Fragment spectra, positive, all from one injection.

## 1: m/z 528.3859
strong [33-100%]: [115.0756 [C6H11O2+]]
medium [8-33%]: [133.0860 / 89.0602]
weak [0-8%]: [528.3888 [C29H54NO7+ (precursor)] / 177.1122 / 165.0912 / 121.0649 / 116.0790 / 101.0602 / 95.0859 / 87.0446 [C4H7O2+] / 85.1018 [C6H13+] / 83.0862 / 81.0705]
Interpretation: C29H54NO7+; most likely C29H50O7 as [M+NH4]+. No structure assigned. Confidence 0.74. tR 5.8 min.
Chance of each structure for C29H50O7 [M+NH4]+: CCCCCCCCCc1ccc(OCCOCCOCCOCCOCCOC(=O)CCC)cc1: 0.30; C=COCCOCCOCCOCCOCCOCCOc1ccc(CCCCCCCCC)cc1: 0.16; other: 0.54

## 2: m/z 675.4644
strong [33-100%]: [173.0809 [C8H13O4+] / 133.0861 / 89.0603 [C4H9O2+]]
medium [8-33%]: [305.2473 [C20H33O2+] / 291.2314 [C19H31O2+] / 261.2213 [C18H29O+] / 177.1124 [C8H17O4+] / 174.0843 / 165.0911 [C10H13O2+] / 155.0703 [C8H11O3+] / 147.0805 [C10H11O+] / 121.0650 [C8H9O+] / 87.0446 [C4H7O2+] / 85.1018 [C6H13+]]
Interpretation: Best ion formula, uncertain: C36H67O11+. A better scan would help confirm this. Confidence 0.75. tR 5.5 min.

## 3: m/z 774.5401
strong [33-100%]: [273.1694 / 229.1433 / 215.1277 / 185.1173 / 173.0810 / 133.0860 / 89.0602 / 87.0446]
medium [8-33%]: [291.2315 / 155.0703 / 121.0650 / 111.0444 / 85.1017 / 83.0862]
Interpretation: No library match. Formula: undetermined. Fragments with one fitting formula: 155.0703 C8H11O3+, 121.0650 C8H9O+, 111.0444 C6H7O2+, 89.0602 C4H9O2+, 87.0446 C4H7O2+, 85.1017 C6H13+, 83.0862 C6H11+. Possible markers: 89.0602 (polyethylene glycol unit). tR 5.7 min.

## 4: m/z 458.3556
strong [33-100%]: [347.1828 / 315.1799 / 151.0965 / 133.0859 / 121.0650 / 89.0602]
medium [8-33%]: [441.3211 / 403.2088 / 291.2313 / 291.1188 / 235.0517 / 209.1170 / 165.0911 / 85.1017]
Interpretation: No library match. Formula: undetermined. Fragments with one fitting formula: 121.0650 C8H9O+, 89.0602 C4H9O2+, 85.1017 C6H13+. Possible markers: 89.0602 (polyethylene glycol unit). tR 6.1 min.

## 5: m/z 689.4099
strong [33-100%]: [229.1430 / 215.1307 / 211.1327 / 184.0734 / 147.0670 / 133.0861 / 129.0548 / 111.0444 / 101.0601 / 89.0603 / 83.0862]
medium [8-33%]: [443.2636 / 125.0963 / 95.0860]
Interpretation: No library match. Formula: undetermined. Fragments with one fitting formula: 129.0548 C6H9O3+, 111.0444 C6H7O2+, 101.0601 C5H9O2+, 95.0860 C7H11+, 89.0603 C4H9O2+, 83.0862 C6H11+. Possible markers: 89.0603 (polyethylene glycol unit). tR 5.3 min.

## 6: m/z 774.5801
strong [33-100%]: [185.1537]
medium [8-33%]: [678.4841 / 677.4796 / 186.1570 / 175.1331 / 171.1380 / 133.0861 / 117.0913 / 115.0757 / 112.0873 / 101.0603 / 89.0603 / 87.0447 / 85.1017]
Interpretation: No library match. Formula: undetermined. Fragments with one fitting formula: 171.1380 C10H19O2+, 117.0913 C6H13O2+, 115.0757 C6H11O2+, 101.0603 C5H9O2+, 89.0603 C4H9O2+, 87.0447 C4H7O2+, 85.1017 C6H13+. Possible markers: 89.0603 (polyethylene glycol unit). tR 6.1 min.

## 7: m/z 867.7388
strong [33-100%]: [867.7391 [C54H100NaO6+ (precursor)] / 117.0914 [C6H13O2+]]
medium [8-33%]: [309.2832 / 175.1330 [C9H19O3+] / 115.0758 [C6H11O2+] / 101.0613 / 99.0819 / 95.0869 / 87.0446 [C4H7O2+] / 81.0712 / 81.0322]
weak [0-8%]: [157.1241 / 89.0611 / 83.0866]
Interpretation: Best ion formula, uncertain: C54H100NaO6+. tR 7.7 min.

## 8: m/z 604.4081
strong [33-100%]: [103.0394 [C4H7O3+] / 87.0447 [C4H7O2+]]
medium [8-33%]: [291.2317 [C19H31O2+] / 247.2056 [C17H27O+] / 175.0966 [C8H15O4+] / 165.0910 [C10H13O2+] / 147.0655 [C6H11O4+] / 133.0861 / 131.0704 [C6H11O3+] / 121.0650 [C8H9O+] / 89.0603 [C4H9O2+] / 85.1018 [C6H13+]]
weak [0-8%]: [147.0806 [C10H11O+] / 135.0806]
Interpretation: Tentatively CCCCCCCCCc1ccc(OCCOCCOCCOCCOCCOCCOCCOCC(=O)O)cc1 or a related isomer (C31H54O10, [M+NH4]+). Likely class: Phenol ethers. Confidence 0.53. tR 5.4 min.
Chance of each structure for C31H54O10 [M+NH4]+: CCCCCCCCCc1ccc(OCCOCCOCCOCCOCCOCCOCCOCC(=O)O)cc1: 0.39; CCC(C)CCC(CC)c1ccc(OCCOCCOCCOCCOCCOCCOCCOCC(=O)O)cc1: 0.05; CCCCCCC(C)(C)c1ccc(OCCOCCOCCOCCOCCOCCOCCOCC(=O)O)cc1 (in silico): 0.03; other: 0.53

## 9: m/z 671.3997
strong [33-100%]: [211.1358 / 147.0670 / 133.0860 / 129.0547 [C6H9O3+] / 111.0444 [C6H7O2+] / 107.0859 [C8H11+] / 101.0601 [C5H9O2+] / 95.0860 [C7H11+] / 89.0602 [C4H9O2+] / 83.0861 [C6H11+] / 81.0705 [C6H9+]]
medium [8-33%]: [125.0962 / 109.1015 [C8H13+] / 87.0446 [C4H7O2+]]
Interpretation: Best ion formula, uncertain: C35H59O12+. This ion alone may not settle the call. Confidence 0.80. tR 5.3 min.

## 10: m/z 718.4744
strong [33-100%]: [173.0809 [C8H13O4+] / 155.0703 [C8H11O3+] / 133.0860 / 89.0603 [C4H9O2+]]
medium [8-33%]: [305.2473 [C20H33O2+] / 291.2315 [C19H31O2+] / 247.2056 [C17H27O+] / 177.1123 [C8H17O4+] / 165.0911 [C10H13O2+] / 147.0805 [C10H11O+] / 121.0650 [C8H9O+] / 111.0444 [C6H7O2+] / 87.0446 [C4H7O2+] / 85.1018 [C6H13+]]
Interpretation: Best ion formula, uncertain: C37H68NO12+. Confidence 0.51. tR 5.5 min.

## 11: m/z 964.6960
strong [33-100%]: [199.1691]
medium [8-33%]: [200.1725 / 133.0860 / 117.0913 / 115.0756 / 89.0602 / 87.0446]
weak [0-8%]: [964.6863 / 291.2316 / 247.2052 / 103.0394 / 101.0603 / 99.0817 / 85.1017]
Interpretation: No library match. Formula: undetermined. Fragments with one fitting formula: 117.0913 C6H13O2+, 115.0756 C6H11O2+, 103.0394 C4H7O3+, 101.0603 C5H9O2+, 89.0602 C4H9O2+, 87.0446 C4H7O2+, 85.1017 C6H13+. tR 6.2 min.

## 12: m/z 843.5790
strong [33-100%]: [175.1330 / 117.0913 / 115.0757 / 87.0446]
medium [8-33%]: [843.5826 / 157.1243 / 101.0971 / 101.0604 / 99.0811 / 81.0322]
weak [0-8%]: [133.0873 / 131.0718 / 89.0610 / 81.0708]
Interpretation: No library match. Formula: undetermined. Fragments with one fitting formula: 117.0913 C6H13O2+, 115.0757 C6H11O2+, 101.0604 C5H9O2+, 99.0811 C6H11O+, 87.0446 C4H7O2+. tR 7.4 min.

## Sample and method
Listed for the study as a whole: Homo sapiens, environmental samples
MS platform: Orbitrap (Q-Exactive)
Study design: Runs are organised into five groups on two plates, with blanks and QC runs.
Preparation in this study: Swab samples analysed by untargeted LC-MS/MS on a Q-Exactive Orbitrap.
Material: swab
Accession: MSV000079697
